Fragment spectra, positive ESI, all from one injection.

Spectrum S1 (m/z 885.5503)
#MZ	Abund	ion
547.2340	100	C33H31N4O4+
607.2559	75	C35H35N4O6+
885.5431	22	C55H73N4O6+ (precursor)
606.2457	17	C35H34N4O6+•
579.2583	12	C34H35N4O5+
519.2406	10	C32H31N4O3+
857.5574	6	C54H73N4O5+ (loss of CO)
475.2138	5
473.1956	4
232.1624	2
Call: C55H73N4O6+; most likely C55H72N4O6 as [M+H]+. No structure assigned. Class: Tetrapyrroles and derivatives. Confidence 0.84. Eluted at 718 s.
Structure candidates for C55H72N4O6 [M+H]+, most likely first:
Pheophytin-b, C=Cc1c(C)c2cc3nc(c4c5[nH]c(cc6nc(cc1[nH]2)C(C=O)=C6CC)c(C)c5C(=O)C4C(=O)OC)C(CCC(=O)OCC=C(C)CCCC(C)CCCC(C)CCCC(C)C)C3C: 57%
other: 43%

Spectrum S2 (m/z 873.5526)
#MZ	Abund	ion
535.2341	100	C32H31N4O4+
595.2556	84	C34H35N4O6+
873.5544	41	C54H73N4O6+ (precursor)
594.2473	20	C34H34N4O6+•
461.1953	6
462.2040	4
507.2426	4
567.2606	4
435.2180	3
463.2090	3
Call: C54H73N4O6+; most likely C54H72N4O6 as [M+H]+. No structure assigned. Confidence 0.83. Eluted at 694 s.
Structure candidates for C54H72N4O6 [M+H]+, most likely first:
CCC1=C(C)c2cc3[nH]c(cc4nc(c5c6[nH]c(cc1n2)c(C)c6C(=O)C5C(=O)OC)C(CCC(=O)OCC=C(C)CCCC(C)CCCC(C)CCCC(C)C)C4C)c(C)c3C=O: 30%
C=CC1=C(C)C2=NC1=CC1=NC(=CC3=C(C)C4=C(O)C(O)(C(=O)OC)C(=C5NC(=C2)CC5CCC(=O)OCC=C(C)CCCC(C)CCCC(C)CCCC(C)C)C4=N3)C(CC)=C1C: 5%
other: 65%

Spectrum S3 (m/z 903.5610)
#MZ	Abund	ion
625.2660	100	C35H37N4O7+
565.2446	46	C33H33N4O5+
624.2566	16	C35H36N4O7+•
903.5621	11	C55H75N4O7+ (precursor)
521.2191	7	C31H29N4O4+
591.2548	5
91.9042	5
593.2404	4	C34H33N4O6+
491.2098	4
549.2333	4
Call: C55H75N4O7+; most likely C55H74N4O7 as [M+H]+. No structure assigned. Class: Tetrapyrroles and derivatives. This scan alone may not settle the call. Confidence 0.87. Eluted at 744 s.

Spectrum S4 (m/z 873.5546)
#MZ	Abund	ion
535.2340	100	C32H31N4O4+
595.2557	86	C34H35N4O6+
873.5572	49	C54H73N4O6+ (precursor)
594.2505	21	C34H34N4O6+•
534.2599	8	C30H36N3O6+
461.1926	6	C35H25O+
593.2727	5
507.2445	4
462.2006	4
567.2618	3
Call: C54H73N4O6+; most likely C54H72N4O6 as [M+H]+. No structure assigned. Class: Tetrapyrroles and derivatives. Confidence 0.83. Eluted at 696 s.
Structure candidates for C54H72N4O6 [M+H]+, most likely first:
CCC1=C(C)c2cc3[nH]c(cc4nc(c5c6[nH]c(cc1n2)c(C)c6C(=O)C5C(=O)OC)C(CCC(=O)OCC=C(C)CCCC(C)CCCC(C)CCCC(C)C)C4C)c(C)c3C=O: 30%
C=CC1=C(C)C2=NC1=CC1=NC(=CC3=C(C)C4=C(O)C(O)(C(=O)OC)C(=C5NC(=C2)CC5CCC(=O)OCC=C(C)CCCC(C)CCCC(C)CCCC(C)C)C4=N3)C(CC)=C1C: 5%
other: 65%

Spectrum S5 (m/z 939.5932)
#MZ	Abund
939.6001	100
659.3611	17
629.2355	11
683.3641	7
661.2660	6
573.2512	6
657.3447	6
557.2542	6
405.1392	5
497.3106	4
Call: No confident match or formula. Eluted at 690 s.

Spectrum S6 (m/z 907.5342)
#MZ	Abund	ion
553.2206	100	C33H30N4NaO3+
629.2373	22
907.5333	15	C55H72N4NaO6+ (precursor)
525.2250	11
539.2414	7
524.2156	3
91.9047	2
597.2110	2
569.2376	2
628.2433	1
Call: Best ion formula, uncertain: C55H72N4NaO6+. Confidence 0.63. Eluted at 747 s.
Structure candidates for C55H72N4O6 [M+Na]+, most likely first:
Pheophytin-b, C=Cc1c(C)c2cc3nc(c4c5[nH]c(cc6nc(cc1[nH]2)C(C=O)=C6CC)c(C)c5C(=O)C4C(=O)OC)C(CCC(=O)OCC=C(C)CCCC(C)CCCC(C)CCCC(C)C)C3C: 30%
other: 70%

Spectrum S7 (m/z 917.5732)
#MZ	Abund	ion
551.2656	100	C33H35N4O4+
639.2825	30	C36H39N4O7+
917.5820	23	C56H77N4O7+ (precursor)
552.2737	20	C35H38NO5+
621.2698	9	C36H37N4O6+
537.2480	9
623.2523	7	C35H35N4O7+
479.2470	6	C35H31N2+
607.2554	5	C35H35N4O6+
519.2431	5
Call: Best ion formula, uncertain: C56H77N4O7+. Confidence 0.68. Eluted at 691 s.
Structure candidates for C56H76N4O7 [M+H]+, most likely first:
C=Cc1c(C)c2cc3nc(c4c5nc(cc6[nH]c(cc1[nH]2)c(C)c6CC)C(C)=C5C(=O)OC4(OC)C(=O)OC)C(CCC(=O)OCC=C(C)CCCC(C)CCCC(C)CCCC(C)C)C3C: 8%
C=Cc1c2[nH]c(c1C)C=C1N=C(C(=C(O)C(=O)OC)C3=NC(=CC4=NC(=C2)C(C)=C4CC)C(C)=C3C(=O)OC)C(CCC(=O)OCC=C(C)CCCC(C)CCCC(C)CCCC(C)C)C1C: 6%
other: 86%

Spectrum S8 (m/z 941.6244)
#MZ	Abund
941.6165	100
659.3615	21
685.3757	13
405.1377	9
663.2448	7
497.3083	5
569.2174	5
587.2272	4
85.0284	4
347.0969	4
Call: By mass alone: 85.0284 C4H5O2+. Eluted at 719 s.

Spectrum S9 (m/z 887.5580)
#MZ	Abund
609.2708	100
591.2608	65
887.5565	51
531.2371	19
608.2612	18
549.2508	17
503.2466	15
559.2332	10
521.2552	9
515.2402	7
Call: Best ion formula, uncertain: C55H73N4O6+. What was isolated is the M+2 isotope of that ion. Confidence 0.60. Eluted at 703 s.

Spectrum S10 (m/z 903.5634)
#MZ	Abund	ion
593.2399	100	C34H33N4O6+
625.2659	76	C35H37N4O7+
533.2183	71	C32H29N4O4+
565.2441	66	C33H33N4O5+
537.2504	44	C32H33N4O4+
538.2569	36
903.5579	34	C55H75N4O7+ (precursor)
503.2472	31	C34H33NO3+•
561.2117	14	C33H29N4O5+
487.2138	13
Call: Best ion formula, uncertain: C55H75N4O7+. Class: Tetrapyrroles and derivatives. Confidence 0.66. Eluted at 725 s.

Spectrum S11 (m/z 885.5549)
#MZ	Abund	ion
547.2341	100	C33H31N4O4+
607.2556	77	C35H35N4O6+
885.5499	18	C55H73N4O6+ (precursor)
579.2597	14	C34H35N4O5+
606.2470	13	C35H34N4O6+•
519.2406	9	C32H31N4O3+
857.5557	5	C54H73N4O5+ (loss of CO)
473.2003	3
447.2180	3
91.9040	3
Call: C55H73N4O6+; most likely C55H72N4O6 as [M+H]+. No structure assigned. Class: Tetrapyrroles and derivatives. Confidence 0.84. Eluted at 717 s.
Structure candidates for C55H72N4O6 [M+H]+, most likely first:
Pheophytin-b, C=Cc1c(C)c2cc3nc(c4c5[nH]c(cc6nc(cc1[nH]2)C(C=O)=C6CC)c(C)c5C(=O)C4C(=O)OC)C(CCC(=O)OCC=C(C)CCCC(C)CCCC(C)CCCC(C)C)C3C: 57%
other: 43%

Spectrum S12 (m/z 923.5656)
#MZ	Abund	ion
537.2264	100
645.2687	19
923.5661	18	C56H76N4NaO6+ (precursor)
613.2413	13	C35H34N4NaO5+
522.2013	2
508.1846	2
581.2099	1
Call: C56H76N4NaO6+; most likely C56H76N4O6 as [M+Na]+. No structure assigned. Class: Tetrapyrroles and derivatives. This ion alone may not settle the call. Confidence 0.88. Eluted at 740 s.

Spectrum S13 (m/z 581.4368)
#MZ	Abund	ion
119.0857	100	C9H11+
95.0856	94	C7H11+
121.1013	76	C9H13+
133.1012	56	C10H13+
81.0701	54	C6H9+
105.0699	52	C8H9+
145.1013	50	C11H13+
109.1013	48	C8H13+
157.1015	48	C12H13+
147.1168	48	C11H15+
Call: C41H57O2+; most likely C41H56O2 as [M+H]+. No structure assigned. Confidence 0.72. Eluted at 709 s.

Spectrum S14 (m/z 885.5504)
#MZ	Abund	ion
547.2343	100	C33H31N4O4+
607.2559	74	C35H35N4O6+
606.2457	17	C35H34N4O6+•
579.2617	13	C34H35N4O5+
885.5509	12	C55H73N4O6+ (precursor)
519.2401	7	C32H31N4O3+
857.5514	5
475.2130	5
473.1988	3
474.2032	3
Call: C55H73N4O6+; most likely C55H72N4O6 as [M+H]+. No structure assigned. Class: Tetrapyrroles and derivatives. Confidence 0.84. Eluted at 709 s.
Structure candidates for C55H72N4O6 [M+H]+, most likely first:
Pheophytin-b, C=Cc1c(C)c2cc3nc(c4c5[nH]c(cc6nc(cc1[nH]2)C(C=O)=C6CC)c(C)c5C(=O)C4C(=O)OC)C(CCC(=O)OCC=C(C)CCCC(C)CCCC(C)CCCC(C)C)C3C: 58%
other: 42%

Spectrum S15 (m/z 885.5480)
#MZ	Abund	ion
607.2552	100	C35H35N4O6+
547.2338	82	C33H31N4O4+
606.2493	10
519.2402	9	C32H31N4O3+
579.2595	8	C34H35N4O5+
857.5527	6
551.2623	6
475.2126	4
474.2073	3
610.2742	3
Call: C55H73N4O6+; most likely C55H72N4O6 as [M+H]+. No structure assigned. Confidence 0.83. Eluted at 755 s.
Structure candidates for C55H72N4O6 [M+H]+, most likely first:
Pheophytin-b, C=Cc1c(C)c2cc3nc(c4c5[nH]c(cc6nc(cc1[nH]2)C(C=O)=C6CC)c(C)c5C(=O)C4C(=O)OC)C(CCC(=O)OCC=C(C)CCCC(C)CCCC(C)CCCC(C)C)C3C: 57%
other: 43%

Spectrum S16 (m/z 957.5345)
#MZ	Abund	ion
543.2005	100
957.5309	96	C55H74N4NaO9+ (precursor)
679.2385	68
597.2352	28
647.2148	26	C34H32N4NaO8+
603.2271	10	C35H31N4O6+
561.2078	10	C30H34NaO9+
587.1897	9	C32H28N4NaO6+
91.9069	9
305.0538	9	C15H10N2NaO4+
Call: Best ion formula, uncertain: C55H74N4NaO9+. This ion alone may not settle the call. Confidence 0.63. Eluted at 691 s.

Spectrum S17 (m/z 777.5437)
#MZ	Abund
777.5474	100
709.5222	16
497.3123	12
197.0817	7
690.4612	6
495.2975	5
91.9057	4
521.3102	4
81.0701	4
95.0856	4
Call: By mass alone: 95.0856 C7H11+, 81.0701 C6H9+. Eluted at 725 s.

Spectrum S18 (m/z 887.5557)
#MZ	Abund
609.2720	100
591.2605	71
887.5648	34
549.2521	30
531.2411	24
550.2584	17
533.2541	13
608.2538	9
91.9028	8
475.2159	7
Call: Best ion formula, uncertain: C55H73N4O6+. What was isolated is the M+2 isotope of that ion. Confidence 0.51. Eluted at 734 s.

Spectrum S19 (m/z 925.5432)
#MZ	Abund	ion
571.2319	100
925.5439	15	C55H74N4NaO7+ (precursor)
527.2059	13
647.2466	12	C35H36N4NaO7+
526.1970	5
528.2117	4
484.1877	3
646.2349	3
553.2197	2
615.2229	2
Call: C55H74N4NaO7+; most likely C55H74N4O7 as [M+Na]+. No structure assigned. This ion alone may not settle the call. Confidence 0.71. Eluted at 734 s.

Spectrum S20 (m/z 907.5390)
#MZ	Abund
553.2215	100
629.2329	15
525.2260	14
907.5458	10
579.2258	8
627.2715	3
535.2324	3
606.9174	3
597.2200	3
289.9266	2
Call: Best ion formula, uncertain: C55H72N4NaO6+. Confidence 0.63. Eluted at 715 s.
Structure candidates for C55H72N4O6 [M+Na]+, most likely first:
Pheophytin-b, C=Cc1c(C)c2cc3nc(c4c5[nH]c(cc6nc(cc1[nH]2)C(C=O)=C6CC)c(C)c5C(=O)C4C(=O)OC)C(CCC(=O)OCC=C(C)CCCC(C)CCCC(C)CCCC(C)C)C3C: 30%
other: 70%

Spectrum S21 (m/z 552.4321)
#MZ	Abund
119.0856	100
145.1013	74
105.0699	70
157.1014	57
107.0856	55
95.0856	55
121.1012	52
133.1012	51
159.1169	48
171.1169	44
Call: Candidate ion formulas, none certain: C38H54N3+ (100% of fragment height). By mass alone: 171.1169 C13H15+, 159.1169 C12H15+, 157.1014 C12H13+, 145.1013 C11H13+, 133.1012 C10H13+, 121.1012 C9H13+, 119.0856 C9H11+, 107.0856 C8H11+, 105.0699 C8H9+, 95.0856 C7H11+. Eluted at 705 s.

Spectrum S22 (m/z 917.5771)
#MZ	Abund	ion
621.2723	100	C36H37N4O6+
639.2832	69	C36H39N4O7+
561.2503	43	C34H33N4O4+
917.5754	35	C56H77N4O7+ (precursor)
551.2664	33	C33H35N4O4+
589.2470	31	C35H33N4O5+
579.2631	27	C34H35N4O5+
623.2544	21
545.2536	20
899.5685	18	C56H75N4O6+ (loss of H2O)
Call: Best ion formula, uncertain: C56H77N4O7+. Confidence 0.53. Eluted at 698 s.

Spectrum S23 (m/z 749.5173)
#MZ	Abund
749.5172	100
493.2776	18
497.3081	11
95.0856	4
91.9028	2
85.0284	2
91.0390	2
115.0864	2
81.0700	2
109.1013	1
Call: Candidate ion formulas, none certain: C38H73N2O12+ (83% of fragment height). By mass alone: 115.0864 C5H11N2O+, 109.1013 C8H13+, 95.0856 C7H11+, 91.0390 C3H7O3+, 85.0284 C4H5O2+, 81.0700 C6H9+. Eluted at 698 s.

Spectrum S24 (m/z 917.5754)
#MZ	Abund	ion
639.2828	100	C36H39N4O7+
503.2447	88
579.2603	68	C34H35N4O5+
565.2452	61	C33H33N4O5+
885.5509	55	C55H73N4O6+ (loss of CH4O)
917.5749	55	C56H77N4O7+ (precursor)
607.2554	42	C35H35N4O6+
621.2725	41	C36H37N4O6+
521.2535	28
552.2712	27	C30H38N3O7+
Call: Best ion formula, uncertain: C56H77N4O7+. Confidence 0.54. Eluted at 755 s.
Structure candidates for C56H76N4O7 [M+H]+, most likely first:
C=Cc1c(C)c2cc3nc(c4c5nc(cc6[nH]c(cc1[nH]2)c(C)c6CC)C(C)=C5C(=O)OC4(OC)C(=O)OC)C(CCC(=O)OCC=C(C)CCCC(C)CCCC(C)CCCC(C)C)C3C: 27%
C=Cc1c2[nH]c(c1C)C=C1N=C(C(=C(O)C(=O)OC)C3=NC(=CC4=NC(=C2)C(C)=C4CC)C(C)=C3C(=O)OC)C(CCC(=O)OCC=C(C)CCCC(C)CCCC(C)CCCC(C)C)C1C: 4%
other: 69%

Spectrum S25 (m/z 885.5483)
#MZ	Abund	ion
607.2552	100	C35H35N4O6+
547.2336	83	C33H31N4O4+
606.2455	11	C35H34N4O6+•
519.2406	8	C32H31N4O3+
579.2608	8	C34H35N4O5+
857.5573	6	C54H73N4O5+ (loss of CO)
473.1955	5
593.2742	5	C35H37N4O5+
475.2077	4	C36H27O+
474.2038	3
Call: C55H73N4O6+; most likely C55H72N4O6 as [M+H]+. No structure assigned. Confidence 0.84. Eluted at 748 s.
Structure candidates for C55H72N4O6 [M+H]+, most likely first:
Pheophytin-b, C=Cc1c(C)c2cc3nc(c4c5[nH]c(cc6nc(cc1[nH]2)C(C=O)=C6CC)c(C)c5C(=O)C4C(=O)OC)C(CCC(=O)OCC=C(C)CCCC(C)CCCC(C)CCCC(C)C)C3C: 57%
other: 43%

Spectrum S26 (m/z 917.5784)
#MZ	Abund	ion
621.2712	100	C36H37N4O6+
551.2678	76	C33H35N4O4+
639.2817	56	C36H39N4O7+
917.5721	24	C56H77N4O7+ (precursor)
899.5671	19	C56H75N4O6+ (loss of H2O)
589.2433	19	C35H33N4O5+
579.2631	15	C34H35N4O5+
552.2726	14
638.2733	14	C36H38N4O7+•
500.2232	12	C34H30NO3+
Call: Best ion formula, uncertain: C56H77N4O7+. Confidence 0.53. Eluted at 740 s.

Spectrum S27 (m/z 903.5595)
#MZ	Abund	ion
593.2386	100	C34H33N4O6+
533.2180	79	C32H29N4O4+
625.2652	56	C35H37N4O7+
565.2441	46	C33H33N4O5+
561.2141	18	C33H29N4O5+
487.2148	16
903.5600	14	C55H75N4O7+ (precursor)
624.2570	10
517.2217	9
505.2231	9
Call: Best ion formula, uncertain: C55H75N4O7+. Class: Tetrapyrroles and derivatives. Confidence 0.66. Eluted at 720 s.

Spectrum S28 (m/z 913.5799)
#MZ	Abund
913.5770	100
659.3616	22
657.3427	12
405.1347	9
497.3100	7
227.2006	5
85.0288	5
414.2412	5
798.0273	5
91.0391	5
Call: By mass alone: 91.0391 C3H7O3+, 85.0288 C4H5O2+. Eluted at 686 s.

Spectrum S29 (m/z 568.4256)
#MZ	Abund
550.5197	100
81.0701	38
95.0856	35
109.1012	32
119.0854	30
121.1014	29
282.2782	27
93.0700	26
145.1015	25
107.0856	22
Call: By mass alone: 145.1015 C11H13+, 121.1014 C9H13+, 119.0854 C9H11+, 109.1012 C8H13+, 107.0856 C8H11+, 95.0856 C7H11+, 93.0700 C7H9+, 81.0701 C6H9+. Eluted at 697 s.

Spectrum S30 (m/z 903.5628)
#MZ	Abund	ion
565.2452	100	C33H33N4O5+
625.2663	83	C35H37N4O7+
903.5627	44	C55H75N4O7+ (precursor)
624.2589	26	C35H36N4O7+•
581.2402	15	C33H33N4O6+
521.2179	14	C31H29N4O4+
491.2092	7
591.2597	5	C35H35N4O5+
859.5388	4
531.2394	3
Call: C55H75N4O7+; most likely C55H74N4O7 as [M+H]+. No structure assigned. Class: Tetrapyrroles and derivatives. This scan alone may not settle the call. Confidence 0.90. Eluted at 736 s.

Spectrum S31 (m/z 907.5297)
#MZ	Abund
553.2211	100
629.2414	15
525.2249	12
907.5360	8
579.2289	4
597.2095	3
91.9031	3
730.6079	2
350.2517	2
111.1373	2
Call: Best ion formula, uncertain: C55H72N4NaO6+. Confidence 0.63. Eluted at 714 s.
Structure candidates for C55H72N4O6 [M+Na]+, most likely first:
Pheophytin-b, C=Cc1c(C)c2cc3nc(c4c5[nH]c(cc6nc(cc1[nH]2)C(C=O)=C6CC)c(C)c5C(=O)C4C(=O)OC)C(CCC(=O)OCC=C(C)CCCC(C)CCCC(C)CCCC(C)C)C3C: 30%
other: 70%

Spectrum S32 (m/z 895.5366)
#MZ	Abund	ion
541.2211	100	C32H30N4NaO3+
895.5328	13	C54H72N4NaO6+ (precursor)
617.2375	13
540.2456	7	C30H35N3NaO5+
513.2250	3
539.2424	3
512.2175	2
512.1829	2
616.2350	1
585.2095	1
Call: Best ion formula, uncertain: C54H72N4NaO6+. Class: Tetrapyrroles and derivatives. Confidence 0.64. Eluted at 720 s.
Structure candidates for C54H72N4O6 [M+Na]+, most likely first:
CCC1=C(C)c2cc3[nH]c(cc4nc(c5c6[nH]c(cc1n2)c(C)c6C(=O)C5C(=O)OC)C(CCC(=O)OCC=C(C)CCCC(C)CCCC(C)CCCC(C)C)C4C)c(C)c3C=O: 30%
other: 70%

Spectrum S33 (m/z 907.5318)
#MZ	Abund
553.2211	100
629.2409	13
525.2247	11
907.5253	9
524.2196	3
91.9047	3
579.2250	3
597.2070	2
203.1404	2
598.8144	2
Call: Best ion formula, uncertain: C55H72N4NaO6+. Confidence 0.63. Eluted at 709 s.
Structure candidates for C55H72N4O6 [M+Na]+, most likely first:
Pheophytin-b, C=Cc1c(C)c2cc3nc(c4c5[nH]c(cc6nc(cc1[nH]2)C(C=O)=C6CC)c(C)c5C(=O)C4C(=O)OC)C(CCC(=O)OCC=C(C)CCCC(C)CCCC(C)CCCC(C)C)C3C: 30%
other: 70%

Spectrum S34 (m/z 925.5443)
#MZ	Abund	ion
539.2057	100
647.2476	38
925.5455	22	C55H74N4NaO7+ (precursor)
615.2229	18	C34H32N4NaO6+
571.2264	3
511.2079	3
524.1801	2
841.5971	2
91.9029	1
583.1998	1
Call: Tentatively C=Cc1c(C)c2cc3nc(c4c5nc(cc6[nH]c(cc1[nH]2)c(C)c6CC)C(C)=C5C(=O)OC4(O)C(=O)OC)C(CCC(=O)OCC=C(C)CCCC(C)CCCC(C)CCCC(C)C)C3C or a related isomer (C55H74N4O7, [M+Na]+). This ion alone may not settle the call. Confidence 0.53. Eluted at 723 s.

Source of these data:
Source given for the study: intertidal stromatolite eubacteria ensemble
Instrument: Q Exactive
Preparation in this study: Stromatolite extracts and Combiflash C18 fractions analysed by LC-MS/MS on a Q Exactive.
This injection: flag: 3; material: stromatolite; setting: intertidal pool
Project: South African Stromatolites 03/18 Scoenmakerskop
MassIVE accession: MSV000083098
